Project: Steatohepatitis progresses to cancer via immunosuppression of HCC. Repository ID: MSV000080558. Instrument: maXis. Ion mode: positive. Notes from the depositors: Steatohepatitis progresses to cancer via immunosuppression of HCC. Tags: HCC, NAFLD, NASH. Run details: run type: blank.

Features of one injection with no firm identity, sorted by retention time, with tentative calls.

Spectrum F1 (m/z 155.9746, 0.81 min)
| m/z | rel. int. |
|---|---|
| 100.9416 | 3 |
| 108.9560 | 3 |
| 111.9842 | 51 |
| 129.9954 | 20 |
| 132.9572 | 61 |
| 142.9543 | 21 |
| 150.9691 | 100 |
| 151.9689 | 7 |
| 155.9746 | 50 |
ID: Reads as inorganic or metal-containing ion.

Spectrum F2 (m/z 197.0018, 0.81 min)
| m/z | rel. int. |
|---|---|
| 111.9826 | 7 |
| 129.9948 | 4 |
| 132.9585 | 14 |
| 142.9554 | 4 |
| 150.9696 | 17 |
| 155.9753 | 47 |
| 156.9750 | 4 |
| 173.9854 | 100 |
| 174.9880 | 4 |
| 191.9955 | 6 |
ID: Reads as inorganic or metal-containing ion.

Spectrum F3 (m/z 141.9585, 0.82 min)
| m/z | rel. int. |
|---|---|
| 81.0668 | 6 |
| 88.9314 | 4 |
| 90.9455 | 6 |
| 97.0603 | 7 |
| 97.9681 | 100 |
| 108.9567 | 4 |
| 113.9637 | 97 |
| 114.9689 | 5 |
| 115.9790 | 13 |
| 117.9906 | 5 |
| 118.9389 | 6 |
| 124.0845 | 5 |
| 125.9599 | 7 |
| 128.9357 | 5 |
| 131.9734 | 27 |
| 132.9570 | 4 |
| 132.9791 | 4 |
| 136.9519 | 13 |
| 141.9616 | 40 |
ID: Reads as inorganic or metal-containing ion.

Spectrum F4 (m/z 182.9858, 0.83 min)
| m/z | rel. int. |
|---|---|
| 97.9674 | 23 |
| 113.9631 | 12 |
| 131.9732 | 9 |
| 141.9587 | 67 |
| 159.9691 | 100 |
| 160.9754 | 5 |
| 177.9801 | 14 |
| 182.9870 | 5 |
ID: Reads as inorganic or metal-containing ion.

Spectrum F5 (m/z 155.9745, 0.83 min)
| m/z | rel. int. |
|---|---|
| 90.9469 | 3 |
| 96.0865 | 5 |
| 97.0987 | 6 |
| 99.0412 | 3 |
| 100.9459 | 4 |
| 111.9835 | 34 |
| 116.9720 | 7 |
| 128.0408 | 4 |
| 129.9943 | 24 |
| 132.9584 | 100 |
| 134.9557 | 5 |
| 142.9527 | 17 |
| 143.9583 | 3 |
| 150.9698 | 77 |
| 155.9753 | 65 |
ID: Reads as inorganic or metal-containing ion.

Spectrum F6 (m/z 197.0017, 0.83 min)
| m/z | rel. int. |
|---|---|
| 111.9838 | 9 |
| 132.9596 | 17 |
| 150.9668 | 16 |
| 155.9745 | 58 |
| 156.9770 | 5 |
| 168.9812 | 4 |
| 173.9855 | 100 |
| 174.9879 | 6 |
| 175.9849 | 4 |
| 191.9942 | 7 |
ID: Reads as inorganic or metal-containing ion.

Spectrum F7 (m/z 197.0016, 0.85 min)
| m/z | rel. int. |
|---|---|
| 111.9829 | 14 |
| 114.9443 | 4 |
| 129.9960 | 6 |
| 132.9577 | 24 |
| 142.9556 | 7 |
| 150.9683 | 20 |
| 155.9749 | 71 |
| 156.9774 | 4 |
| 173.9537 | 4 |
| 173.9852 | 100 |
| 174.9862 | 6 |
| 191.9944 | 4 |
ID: Reads as inorganic or metal-containing ion.

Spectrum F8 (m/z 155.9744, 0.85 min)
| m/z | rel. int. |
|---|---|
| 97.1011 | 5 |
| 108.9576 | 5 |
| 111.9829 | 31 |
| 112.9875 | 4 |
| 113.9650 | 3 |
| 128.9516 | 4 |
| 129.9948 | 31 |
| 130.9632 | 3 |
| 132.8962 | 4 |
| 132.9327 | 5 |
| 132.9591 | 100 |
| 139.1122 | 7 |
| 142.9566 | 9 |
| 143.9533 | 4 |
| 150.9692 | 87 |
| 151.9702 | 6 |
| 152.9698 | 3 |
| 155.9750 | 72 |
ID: Reads as inorganic or metal-containing ion.

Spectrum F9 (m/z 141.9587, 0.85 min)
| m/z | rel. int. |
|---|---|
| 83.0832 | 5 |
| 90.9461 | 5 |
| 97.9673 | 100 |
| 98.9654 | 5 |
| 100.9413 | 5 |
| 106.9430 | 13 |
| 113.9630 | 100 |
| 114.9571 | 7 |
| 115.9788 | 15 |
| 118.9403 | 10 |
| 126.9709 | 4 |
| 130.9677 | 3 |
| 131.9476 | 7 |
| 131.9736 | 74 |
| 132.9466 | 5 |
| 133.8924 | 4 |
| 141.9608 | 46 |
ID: Reads as inorganic or metal-containing ion.

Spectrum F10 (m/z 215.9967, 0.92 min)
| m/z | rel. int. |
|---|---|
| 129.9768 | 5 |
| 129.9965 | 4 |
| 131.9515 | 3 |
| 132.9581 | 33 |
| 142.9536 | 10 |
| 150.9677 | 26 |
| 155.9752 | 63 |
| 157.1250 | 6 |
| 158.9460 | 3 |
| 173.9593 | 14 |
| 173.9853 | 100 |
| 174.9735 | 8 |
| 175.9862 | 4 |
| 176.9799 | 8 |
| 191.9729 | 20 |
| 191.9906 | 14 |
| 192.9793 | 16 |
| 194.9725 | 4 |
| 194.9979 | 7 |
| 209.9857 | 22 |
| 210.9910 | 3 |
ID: Reads as inorganic or metal-containing ion.

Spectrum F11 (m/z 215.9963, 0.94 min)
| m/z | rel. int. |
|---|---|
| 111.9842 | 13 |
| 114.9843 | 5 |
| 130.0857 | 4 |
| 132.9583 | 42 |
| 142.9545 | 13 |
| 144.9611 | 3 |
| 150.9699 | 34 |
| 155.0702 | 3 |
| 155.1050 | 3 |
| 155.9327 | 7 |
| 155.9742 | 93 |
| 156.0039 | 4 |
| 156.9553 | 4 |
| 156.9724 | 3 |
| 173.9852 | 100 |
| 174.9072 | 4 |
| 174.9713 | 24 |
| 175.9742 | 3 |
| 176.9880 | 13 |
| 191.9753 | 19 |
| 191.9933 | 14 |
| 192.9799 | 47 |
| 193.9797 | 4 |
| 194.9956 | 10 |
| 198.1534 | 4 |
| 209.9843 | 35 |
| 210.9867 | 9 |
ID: Reads as inorganic or metal-containing ion.

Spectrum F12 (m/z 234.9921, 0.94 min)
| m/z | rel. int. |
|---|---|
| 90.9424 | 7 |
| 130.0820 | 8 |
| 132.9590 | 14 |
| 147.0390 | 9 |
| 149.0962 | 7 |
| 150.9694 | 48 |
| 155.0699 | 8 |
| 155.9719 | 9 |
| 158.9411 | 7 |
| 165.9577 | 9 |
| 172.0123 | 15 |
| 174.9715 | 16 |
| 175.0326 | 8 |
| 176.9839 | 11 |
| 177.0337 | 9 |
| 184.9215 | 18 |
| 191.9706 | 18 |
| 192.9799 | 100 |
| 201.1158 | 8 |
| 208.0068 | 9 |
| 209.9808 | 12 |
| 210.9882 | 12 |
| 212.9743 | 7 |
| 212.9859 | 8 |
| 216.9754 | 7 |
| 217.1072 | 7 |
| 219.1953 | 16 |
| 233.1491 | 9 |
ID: Tentative composition C9H9Cl2O3+.
Peak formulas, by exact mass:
  m/z 192.9799 C7H7Cl2O2+
  m/z 174.9715 C7H5Cl2O+
  m/z 150.9694 C5H5Cl2O+
  m/z 132.9590 C5H3Cl2+

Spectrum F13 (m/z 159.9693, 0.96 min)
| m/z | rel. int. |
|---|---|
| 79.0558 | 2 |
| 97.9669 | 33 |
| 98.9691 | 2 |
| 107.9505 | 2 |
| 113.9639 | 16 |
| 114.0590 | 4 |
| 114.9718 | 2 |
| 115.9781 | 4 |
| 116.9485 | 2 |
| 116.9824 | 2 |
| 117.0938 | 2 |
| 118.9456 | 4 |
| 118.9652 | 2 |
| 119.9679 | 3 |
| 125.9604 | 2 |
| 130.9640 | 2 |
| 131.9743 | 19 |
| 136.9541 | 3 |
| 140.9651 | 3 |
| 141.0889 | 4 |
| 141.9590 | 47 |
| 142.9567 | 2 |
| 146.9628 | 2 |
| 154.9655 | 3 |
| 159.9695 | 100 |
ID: Reads as inorganic or metal-containing ion.

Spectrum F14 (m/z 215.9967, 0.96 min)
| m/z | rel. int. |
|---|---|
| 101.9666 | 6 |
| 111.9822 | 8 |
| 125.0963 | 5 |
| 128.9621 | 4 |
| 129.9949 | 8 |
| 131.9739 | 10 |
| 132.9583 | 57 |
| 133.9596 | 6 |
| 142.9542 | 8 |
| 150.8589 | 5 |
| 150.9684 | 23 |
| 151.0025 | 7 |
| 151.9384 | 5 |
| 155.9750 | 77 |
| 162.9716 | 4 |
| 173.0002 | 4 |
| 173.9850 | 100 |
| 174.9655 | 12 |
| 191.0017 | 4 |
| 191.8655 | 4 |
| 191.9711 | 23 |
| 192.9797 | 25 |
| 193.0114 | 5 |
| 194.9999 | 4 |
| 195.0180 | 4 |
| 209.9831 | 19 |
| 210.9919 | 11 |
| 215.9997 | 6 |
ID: Reads as inorganic or metal-containing ion.

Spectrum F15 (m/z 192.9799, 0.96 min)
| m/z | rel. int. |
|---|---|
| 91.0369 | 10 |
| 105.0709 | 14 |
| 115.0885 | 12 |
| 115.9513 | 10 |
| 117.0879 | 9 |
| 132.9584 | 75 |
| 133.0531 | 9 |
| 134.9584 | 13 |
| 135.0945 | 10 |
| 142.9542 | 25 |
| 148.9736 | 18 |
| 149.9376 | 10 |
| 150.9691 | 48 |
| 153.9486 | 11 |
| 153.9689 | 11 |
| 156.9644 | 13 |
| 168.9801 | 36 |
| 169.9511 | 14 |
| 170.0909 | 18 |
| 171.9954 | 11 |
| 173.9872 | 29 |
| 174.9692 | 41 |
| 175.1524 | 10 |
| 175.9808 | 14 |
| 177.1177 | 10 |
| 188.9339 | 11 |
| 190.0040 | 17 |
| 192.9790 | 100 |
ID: Losses from the precursor: H2O to 174.9692, C2H2O to 150.9691, C2H4O2 to 132.9584.
